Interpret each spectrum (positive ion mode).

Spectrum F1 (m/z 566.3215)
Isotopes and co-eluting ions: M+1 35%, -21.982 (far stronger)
{60.0808: 30; 62.9219: 24; 67.0540: 25; 81.0696: 21; 86.0963: 183 "C5H12N+"; 91.0541: 20; 97.0644: 21; 104.1068: 867 "C5H14NO+"; 146.9815: 135 "C2H5NaO4P+"; 383.2567: 30; 507.2469: 604 "C25H41NaO7P+ loss of C3H9N"; 508.2483: 29; 566.3210: 1000 "precursor"}
Tentatively the lipid LPC 20:4 (C28H50NO7P, [M+Na]+). Confidence 0.55. RT = 263 s CE 32.

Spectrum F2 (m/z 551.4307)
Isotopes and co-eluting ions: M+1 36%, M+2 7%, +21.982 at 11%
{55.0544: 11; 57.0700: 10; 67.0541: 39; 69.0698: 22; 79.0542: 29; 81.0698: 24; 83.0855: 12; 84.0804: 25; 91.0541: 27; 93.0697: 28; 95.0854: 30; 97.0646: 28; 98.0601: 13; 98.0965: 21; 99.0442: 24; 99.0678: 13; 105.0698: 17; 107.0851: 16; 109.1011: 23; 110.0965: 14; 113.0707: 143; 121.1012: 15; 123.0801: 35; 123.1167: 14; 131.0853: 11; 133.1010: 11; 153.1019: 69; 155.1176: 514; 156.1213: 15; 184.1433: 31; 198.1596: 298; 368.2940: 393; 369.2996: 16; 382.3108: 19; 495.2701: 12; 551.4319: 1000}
Small ions: 113.0707 C5H9N2O+, 95.0854 C7H11+, 93.0697 C7H9+, 91.0541 C7H7+, 79.0542 C6H7+, 67.0541 C5H7+. No confident formula. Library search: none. RT = 265 s CE 32.

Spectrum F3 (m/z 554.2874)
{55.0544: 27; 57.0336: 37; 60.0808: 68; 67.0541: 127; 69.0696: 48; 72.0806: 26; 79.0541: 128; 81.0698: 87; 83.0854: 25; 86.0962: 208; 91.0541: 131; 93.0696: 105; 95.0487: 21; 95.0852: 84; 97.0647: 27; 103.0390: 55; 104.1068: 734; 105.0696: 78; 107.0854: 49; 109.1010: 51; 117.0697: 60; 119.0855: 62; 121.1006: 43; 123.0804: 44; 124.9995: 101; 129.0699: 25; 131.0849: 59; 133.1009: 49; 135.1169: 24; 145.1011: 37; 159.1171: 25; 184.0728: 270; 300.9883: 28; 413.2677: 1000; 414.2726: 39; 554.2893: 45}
Losses from the precursor: C2H8NO4P to 413.2677. Tentative formulas, best first: C28H45NO8P+ (100% of fragment height). If right, neutral C28H44NO8P, [M+H]+. Under C28H45NO8P+: fragments: 184.0728 C5H15NO4P+, 133.1009 C10H13+, 131.0849 C10H11+, 124.9995 C2H6O4P+, 119.0855 C9H11+, 117.0697 C9H9+, 109.1010 C8H13+, 107.0854 C8H11+, 105.0696 C8H9+, 104.1068 C5H14NO+, 103.0390 C4H7O3+, 95.0852 C7H11+, 93.0696 C7H9+, 91.0541 C7H7+, 86.0962 C5H12N+, 81.0698 C6H9+, 79.0541 C6H7+, 69.0696 C5H9+, 67.0541 C5H7+, 60.0808 C3H10N+. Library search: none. The spectrum may be mixed. RT = 266 s CE 32.

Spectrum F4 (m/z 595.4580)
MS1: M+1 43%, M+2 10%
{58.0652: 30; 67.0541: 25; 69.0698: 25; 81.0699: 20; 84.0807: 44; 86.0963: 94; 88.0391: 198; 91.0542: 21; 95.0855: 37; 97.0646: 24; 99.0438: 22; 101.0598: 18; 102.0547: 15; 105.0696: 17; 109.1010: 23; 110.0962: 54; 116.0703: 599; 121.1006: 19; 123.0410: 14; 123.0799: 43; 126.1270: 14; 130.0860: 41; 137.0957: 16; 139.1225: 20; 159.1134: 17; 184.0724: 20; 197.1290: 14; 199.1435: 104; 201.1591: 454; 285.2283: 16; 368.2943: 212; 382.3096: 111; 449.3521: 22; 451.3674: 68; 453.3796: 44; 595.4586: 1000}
Small ions: 116.0703 C5H10NO2+, 110.0962 C7H12N+, 95.0855 C7H11+, 88.0391 C3H6NO2+, 86.0963 C5H12N+, 84.0807 C5H10N+. Tentative formulas, best first: C36H59N4O3+ (100% of fragment height). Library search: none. RT = 266 s CE 32.

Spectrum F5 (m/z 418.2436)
{55.0543: 271 "C4H7+"; 57.0335: 154 "C3H5O+"; 67.0541: 237 "C5H7+"; 69.0699: 417 "C5H9+"; 71.0490: 147 "C4H7O+"; 72.0805: 143; 81.0697: 247 "C6H9+"; 83.0852: 371 "C6H11+"; 85.0645: 179 "C5H9O+"; 85.0758: 226; 93.0697: 218 "C7H9+"; 95.0491: 163 "C6H7O+"; 95.0853: 517 "C7H11+"; 97.0646: 1000 "C6H9O+"; 99.0439: 822 "C5H7O2+"; 99.0804: 234 "C6H11O+"; 101.0596: 422 "C5H9O2+"; 107.0854: 251 "C8H11+"; 109.0649: 300 "C7H9O+"; 109.1011: 583 "C8H13+"; 111.0802: 359 "C7H11O+"; 113.0596: 501 "C6H9O2+"; 115.0751: 310 "C6H11O2+"; 119.0853: 175 "C9H11+"; 121.1011: 281; 123.0801: 558; 123.1162: 307; 125.0950: 145 "C8H13O+"; 137.0958: 229 "C9H13O+"; 139.0753: 155 "C8H11O2+"; 141.0908: 279 "C8H13O2+"; 157.0864: 295 "C8H13O3+"; 169.0858: 187 "C9H13O3+"; 214.1223: 142 "C14H16NO+"; 341.1943: 176 "C18H29O6+ loss of C2H7NO2"; 418.2437: 402 "precursor"}
Best ion formula, uncertain: C20H36NO8+. Confidence 0.77. The spectrum may be mixed. RT = 268 s CE 32.

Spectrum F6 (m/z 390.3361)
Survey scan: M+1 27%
{55.0179: 20 "C3H3O+"; 55.0544: 30 "C4H7+"; 60.0808: 17 "C3H10N+"; 67.0542: 95 "C5H7+"; 69.0698: 49 "C5H9+"; 79.0541: 77 "C6H7+"; 81.0698: 82 "C6H9+"; 83.0854: 24 "C6H11+"; 91.0541: 97 "C7H7+"; 93.0698: 69 "C7H9+"; 95.0854: 67 "C7H11+"; 97.0646: 47 "C6H9O+"; 99.0439: 183 "C5H7O2+"; 105.0697: 60 "C8H9+"; 107.0854: 43 "C8H11+"; 109.0646: 20 "C7H9O+"; 109.1011: 28 "C8H13+"; 117.0695: 31 "C9H9+"; 119.0853: 83 "C9H11+"; 121.1010: 27; 123.0801: 24; 129.0696: 18 "C10H9+"; 131.0851: 37 "C10H11+"; 133.1009: 45 "C10H13+"; 143.0852: 16 "C11H11+"; 145.1008: 25 "C11H13+"; 147.1166: 22 "C11H15+"; 157.1011: 29 "C12H13+"; 167.1057: 17 "C10H15O2+"; 169.0857: 16; 171.1161: 22 "C13H15+"; 203.1787: 28 "C15H23+"; 269.2265: 20; 300.9823: 17; 331.2627: 75 "C22H35O2+ loss of C3H9N"; 390.3362: 1000 "precursor"}
Probably FA 20:4 ester of choline, C25H44NO2, as [M]+. Confidence 0.72. RT = 270 s CE 32.

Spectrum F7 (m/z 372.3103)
{55.0543: 244 "C4H7+"; 57.0700: 320 "C4H9+"; 67.0541: 279 "C5H7+"; 69.0698: 680 "C5H9+"; 71.0854: 261 "C5H11+"; 81.0698: 495 "C6H9+"; 83.0854: 569 "C6H11+"; 85.1011: 116 "C6H13+"; 93.0696: 143 "C7H9+"; 95.0855: 656 "C7H11+"; 97.0646: 190 "C6H9O+"; 97.1009: 453 "C7H13+"; 99.0438: 118 "C5H7O2+"; 103.0388: 165 "C4H7O3+"; 107.0854: 206 "C8H11+"; 109.0649: 116 "C7H9O+"; 109.1010: 761 "C8H13+"; 111.0802: 208 "C7H11O+"; 111.1167: 307 "C8H15+"; 113.0594: 166 "C6H9O2+"; 121.1011: 277; 123.0801: 269; 123.1163: 421; 125.0962: 199 "C8H13O+"; 137.1322: 128 "C10H17+"; 149.1324: 142 "C11H17+"; 151.1478: 188 "C11H19+"; 169.0858: 172 "C9H13O3+"; 295.2265: 367 "C18H31O3+ loss of C3H11NO"; 319.2991: 172; 336.3253: 153; 337.2716: 336 "C21H37O3+ loss of H2O + NH3"; 354.3364: 1000; 355.1720: 121; 355.2797: 342; 355.3269: 226}
C21H42NO4+; most likely C21H38O4 as [M+NH4]+. No structure assigned. Confidence 0.96. The spectrum may be mixed. RT = 272 s CE 32.

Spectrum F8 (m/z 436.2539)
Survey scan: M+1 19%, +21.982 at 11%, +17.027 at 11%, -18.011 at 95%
{55.0543: 238 "C4H7+"; 57.0335: 167 "C3H5O+"; 59.0491: 168 "C3H7O+"; 67.0541: 188 "C5H7+"; 69.0698: 314 "C5H9+"; 71.0490: 248 "C4H7O+"; 71.0855: 92 "C5H11+"; 73.0647: 130 "C4H9O+"; 79.0539: 84 "C6H7+"; 81.0698: 214 "C6H9+"; 83.0853: 172 "C6H11+"; 85.0646: 143 "C5H9O+"; 93.0698: 90 "C7H9+"; 95.0851: 350 "C7H11+"; 97.0647: 697 "C6H9O+"; 97.1009: 82 "C7H13+"; 99.0439: 1000 "C5H7O2+"; 99.0800: 109 "C6H11O+"; 101.0594: 260 "C5H9O2+"; 105.0693: 102 "C8H9+"; 109.0646: 190 "C7H9O+"; 109.1011: 284 "C8H13+"; 111.0802: 205 "C7H11O+"; 113.0594: 449 "C6H9O2+"; 115.0751: 213 "C6H11O2+"; 119.0852: 103 "C9H11+"; 121.1009: 252; 123.0801: 606; 123.1168: 141; 135.1161: 83 "C10H15+"; 137.0956: 83 "C9H13O+"; 139.0761: 86 "C8H11O2+"; 141.0904: 105 "C8H13O2+"; 157.0854: 210 "C8H13O3+"; 184.0726: 94; 418.3459: 101}
C20H38NO9+; most likely C20H34O9 as [M+NH4]+. No structure assigned. Confidence 0.82. RT = 275 s CE 32.

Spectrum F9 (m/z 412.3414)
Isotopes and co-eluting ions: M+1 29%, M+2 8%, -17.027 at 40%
{69.0698: 42 "C5H9+"; 71.0491: 44 "C4H7O+"; 81.0701: 24; 83.0855: 34; 95.0854: 48 "C7H11+"; 99.0439: 1000 "C5H7O2+"; 109.1010: 64 "C8H13+"; 121.1012: 26; 123.0801: 29; 123.1163: 33; 353.2675: 24; 377.3071: 37; 395.3152: 44 "C24H43O4+ loss of NH3"; 412.3417: 736 "precursor"}
The ion is C24H46NO4+. Likely class: Fatty Acyls. This scan alone may not settle the call. Confidence 0.95. RT = 275 s CE 32.

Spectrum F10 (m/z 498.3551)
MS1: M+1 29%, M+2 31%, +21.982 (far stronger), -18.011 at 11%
{57.0699: 33; 60.0808: 77 "C3H10N+"; 69.0698: 36; 71.0854: 23; 81.0697: 26; 83.0852: 26; 86.0963: 181 "C5H12N+"; 88.0392: 87 "C3H6NO2+"; 95.0853: 40 "C7H11+"; 98.9839: 26; 104.1068: 1000 "C5H14NO+"; 106.0496: 56 "C3H8NO3+"; 109.1011: 44 "C8H13+"; 123.0802: 28; 123.1170: 22; 124.9995: 110 "C2H6O4P+"; 155.0101: 33; 184.0728: 182 "C5H15NO4P+"; 313.2734: 172 "C19H37O3+"; 393.2403: 40; 480.2701: 39; 498.3541: 819 "precursor"}
C24H53NO7P+; most likely C24H52NO7P as [M+H]+. No structure assigned. Likely class: Glycerophospholipids. Confidence 0.93. RT = 276 s CE 32.
Structure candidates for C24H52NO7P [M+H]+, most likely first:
- 1-O-(1-hydroxyhexadecyl)-glycero-3-phosphocholine, CCCCCCCCCCCCCCCC(O)OCC(O)COP(=O)([O-])OCC[N+](C)(C)C: 30%
- CCCCCCCCCCCCCCC(O)COCC(O)COP(=O)([O-])OCC[N+](C)(C)C (in silico): 3%
- other: 67%

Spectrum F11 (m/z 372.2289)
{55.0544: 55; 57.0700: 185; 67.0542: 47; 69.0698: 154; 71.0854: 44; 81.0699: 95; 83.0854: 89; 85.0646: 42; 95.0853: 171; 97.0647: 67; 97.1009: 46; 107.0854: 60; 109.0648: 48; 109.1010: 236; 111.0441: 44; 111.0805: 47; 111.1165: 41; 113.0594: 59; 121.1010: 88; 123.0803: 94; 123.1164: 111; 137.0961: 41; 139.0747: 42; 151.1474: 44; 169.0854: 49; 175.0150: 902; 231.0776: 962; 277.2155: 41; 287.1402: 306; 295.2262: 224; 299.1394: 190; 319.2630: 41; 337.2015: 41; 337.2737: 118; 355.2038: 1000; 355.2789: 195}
Small ions: 109.1010 C8H13+, 107.0854 C8H11+, 95.0853 C7H11+, 83.0854 C6H11+, 81.0699 C6H9+, 69.0698 C5H9+, 57.0700 C4H9+, 55.0544 C4H7+. Tentative formulas, best first: C19H35NO4P+ (91% of fragment height). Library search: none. The spectrum may be mixed. RT = 276 s CE 32.

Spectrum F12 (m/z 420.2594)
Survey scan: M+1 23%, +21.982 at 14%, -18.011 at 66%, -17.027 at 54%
{55.0543: 103 "C4H7+"; 57.0334: 66 "C3H5O+"; 57.0700: 59 "C4H9+"; 59.0491: 80 "C3H7O+"; 67.0540: 120 "C5H7+"; 69.0699: 123 "C5H9+"; 72.0806: 110; 79.0541: 82 "C6H7+"; 81.0696: 98 "C6H9+"; 83.0853: 96 "C6H11+"; 84.0807: 1000; 85.0644: 91 "C5H9O+"; 86.0963: 154; 93.0695: 93 "C7H9+"; 95.0854: 225 "C7H11+"; 97.0646: 340 "C6H9O+"; 99.0440: 356 "C5H7O2+"; 99.0800: 60 "C6H11O+"; 101.0598: 164 "C5H9O2+"; 107.0853: 57 "C8H11+"; 109.0644: 78 "C7H9O+"; 109.1013: 193 "C8H13+"; 110.0964: 219; 111.0801: 144 "C7H11O+"; 113.0594: 169 "C6H9O2+"; 115.0749: 100 "C6H11O2+"; 119.0852: 57 "C9H11+"; 121.1013: 128; 123.0803: 244; 123.1165: 66; 137.0956: 98 "C9H13O+"; 141.1384: 136; 157.0855: 130 "C8H13O3+"; 320.2940: 184; 385.3310: 56; 420.2570: 93 "precursor"}
Best ion formula, uncertain: C20H38NO8+. Confidence 0.54. RT = 277 s CE 32.

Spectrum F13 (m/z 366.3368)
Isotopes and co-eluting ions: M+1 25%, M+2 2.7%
{55.0543: 52 "C4H7+"; 60.0808: 12; 67.0541: 147 "C5H7+"; 69.0697: 87 "C5H9+"; 79.0541: 24 "C6H7+"; 81.0697: 176 "C6H9+"; 83.0854: 40 "C6H11+"; 91.0537: 11; 93.0698: 25 "C7H9+"; 95.0853: 144 "C7H11+"; 97.1007: 16; 99.0433: 11; 105.0694: 10; 107.0854: 21 "C8H11+"; 109.1010: 65 "C8H13+"; 121.1011: 13; 123.1164: 24; 135.1160: 10; 137.1317: 12; 307.2626: 497 "C20H35O2+ loss of C3H9N"; 308.2662: 11; 366.3359: 1000 "precursor"}
Tentatively the lipid FA 18:2 ester of choline (C23H44NO2, [M]+). Confidence 0.65. RT = 278 s CE 32.

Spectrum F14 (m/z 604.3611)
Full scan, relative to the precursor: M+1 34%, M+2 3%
{60.0808: 43 "C3H10N+"; 86.0963: 201 "C5H12N+"; 95.0854: 22; 97.0648: 21; 124.9995: 108 "C2H6O4P+"; 184.0728: 1000 "C5H15NO4P+"; 264.2687: 30; 282.2786: 26; 604.3603: 453 "precursor"}
Best ion formula, uncertain: C30H55NO9P+. Confidence 0.58. RT = 278 s CE 32.

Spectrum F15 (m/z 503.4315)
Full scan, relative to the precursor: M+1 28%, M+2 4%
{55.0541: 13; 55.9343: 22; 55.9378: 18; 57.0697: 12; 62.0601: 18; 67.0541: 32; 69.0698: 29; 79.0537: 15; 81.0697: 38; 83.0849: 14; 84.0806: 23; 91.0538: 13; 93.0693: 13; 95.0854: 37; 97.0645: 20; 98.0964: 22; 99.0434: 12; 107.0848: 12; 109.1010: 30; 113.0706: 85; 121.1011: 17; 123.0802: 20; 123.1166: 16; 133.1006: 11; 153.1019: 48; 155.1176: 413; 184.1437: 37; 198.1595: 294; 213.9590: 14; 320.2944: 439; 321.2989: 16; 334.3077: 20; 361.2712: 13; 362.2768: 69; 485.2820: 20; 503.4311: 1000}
Small ions: 113.0706 C5H9N2O+, 109.1010 C8H13+, 98.0964 C6H12N+, 95.0854 C7H11+, 84.0806 C5H10N+, 81.0697 C6H9+, 69.0698 C5H9+, 67.0541 C5H7+. No confident formula. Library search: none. RT = 279 s CE 32.

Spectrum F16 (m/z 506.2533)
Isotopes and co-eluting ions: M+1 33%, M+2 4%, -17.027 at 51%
{55.0544: 44 "C4H7+"; 59.0492: 23; 67.0542: 29; 69.0333: 55 "C4H5O+"; 69.0698: 44 "C5H9+"; 72.0806: 53; 79.0541: 27; 81.0334: 24; 81.0699: 35; 83.0489: 55 "C5H7O+"; 85.0282: 25; 93.0699: 33; 95.0490: 32; 95.0854: 61 "C7H11+"; 97.0646: 120 "C6H9O+"; 99.0438: 96 "C5H7O2+"; 101.0596: 46 "C5H9O2+"; 105.0697: 1000 "C8H9+"; 107.0849: 24; 109.0645: 28; 109.1011: 50 "C8H13+"; 111.0438: 46 "C6H7O2+"; 111.0804: 40; 113.0595: 61 "C6H9O2+"; 115.0750: 32; 119.0487: 109 "C8H7O+"; 121.0647: 34; 121.1012: 23; 123.0802: 85; 125.0957: 26; 157.0863: 24; 169.0854: 26; 249.1116: 110 "C14H17O4+"; 300.9991: 24; 369.1683: 71 "C22H25O5+"; 489.2269: 202 "C30H33O6+ loss of NH3"}
Best ion formula, uncertain: C30H36NO6+. Confidence 0.52. RT = 279 s CE 32.

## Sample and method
Species: Mus musculus
Acquired on: Thermo Q Exactive HF hybrid Orbitrap
Material: liver
Medium: standard chow diet
Dataset: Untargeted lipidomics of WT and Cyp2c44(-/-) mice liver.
